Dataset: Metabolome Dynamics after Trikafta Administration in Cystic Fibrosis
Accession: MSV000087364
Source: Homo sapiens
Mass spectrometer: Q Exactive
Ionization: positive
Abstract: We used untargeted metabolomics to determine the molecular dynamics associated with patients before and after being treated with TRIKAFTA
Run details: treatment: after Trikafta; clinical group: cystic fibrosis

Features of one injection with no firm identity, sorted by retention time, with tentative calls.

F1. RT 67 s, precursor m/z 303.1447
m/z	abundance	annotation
72.081	35
83.060	108	C4H7N2+
93.045	73	C5H5N2+
110.071	1000	C5H8N3+
120.081	15
129.102	12
138.066	39
156.077	38
212.118	13
257.140	32
285.134	59	C15H17N4O2+ (loss of H2O)
303.145	154	precursor
Result: Tentatively Histidinyl-Phenylalanine, NC(Cc1cnc[nH]1)C(=O)NC(Cc1ccccc1)C(=O)O or a related isomer (C15H18N4O3, [M+H]+). Class: Carboxylic acids and derivatives. (p = 0.52).
Ranked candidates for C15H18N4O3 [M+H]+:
  Histidinyl-Phenylalanine, NC(Cc1cnc[nH]1)C(=O)NC(Cc1ccccc1)C(=O)O 0.34
  Phe-his, NC(Cc1ccccc1)C(=O)NC(Cc1cnc[nH]1)C(=O)O 0.05
  other 0.61

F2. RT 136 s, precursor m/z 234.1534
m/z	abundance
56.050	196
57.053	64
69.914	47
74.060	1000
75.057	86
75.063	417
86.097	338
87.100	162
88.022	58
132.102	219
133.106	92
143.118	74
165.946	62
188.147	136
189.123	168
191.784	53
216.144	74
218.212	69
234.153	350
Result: Tentatively Ile-Thr, CCC(C)C(N)C(=O)NC(C(=O)O)C(C)O or a related isomer (C10H20N2O4, [M+H]+). Class: Carboxylic acids and derivatives. The selected precursor is its M+1 isotope peak. (p = 0.50)

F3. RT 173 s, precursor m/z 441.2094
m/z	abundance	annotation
53.969	13
60.045	21
70.065	1000	C4H8N+
71.069	45
75.109	15
84.044	88	C4H6NO+
84.081	40
95.904	17
101.071	28
115.050	18
115.087	115	C5H11N2O+
116.070	17
127.050	83	C5H7N2O2+
127.086	24
127.112	20
130.050	68	C5H8NO3+
147.076	105	C5H11N2O3+
155.045	38
157.097	32
172.071	50	C6H10N3O3+
198.123	32
224.102	21
226.119	86	C10H16N3O3+
227.102	35
244.129	250	C10H18N3O4+
245.132	24
283.141	22
326.148	19
346.672	24
437.177	25
Result: Ion C18H29N6O7+, likely [M+H]+ of C18H28N6O7; structure open. Class: Polypeptides. (p = 0.88)
